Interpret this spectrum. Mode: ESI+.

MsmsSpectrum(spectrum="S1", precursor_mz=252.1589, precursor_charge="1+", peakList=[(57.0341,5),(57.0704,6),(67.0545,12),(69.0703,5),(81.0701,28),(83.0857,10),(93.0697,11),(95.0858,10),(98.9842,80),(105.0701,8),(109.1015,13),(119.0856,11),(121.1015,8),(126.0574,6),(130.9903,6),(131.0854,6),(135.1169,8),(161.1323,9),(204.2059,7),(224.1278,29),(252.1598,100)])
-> Ion formula probably C14H22NO3+. (p = 0.87). Eluted at 5.2 min.
Fragment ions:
  252.1598 = precursor
  224.1278 = C12H18NO3+ loss of C2H4
  161.1323 = C12H17+ loss of C2H5NO3
  135.1169 = C10H15+
  131.0854 = C10H11+
  121.1015 = C9H13+
  119.0856 = C9H11+
  109.1015 = C8H13+
  105.0701 = C8H9+
  95.0858 = C7H11+
  93.0697 = C7H9+
  83.0857 = C6H11+
  81.0701 = C6H9+
  69.0703 = C5H9+
  67.0545 = C5H7+
  57.0704 = C4H9+
  57.0341 = C3H5O+

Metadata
Organism: Mus musculus
MS platform: Q Exactive
Preparation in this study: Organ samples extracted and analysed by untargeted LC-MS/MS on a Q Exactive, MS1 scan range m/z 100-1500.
Sample: material: heart; sex: female
Study: ABX 3D Mouse Plates 22-28
Tags: 3DMouse
MassIVE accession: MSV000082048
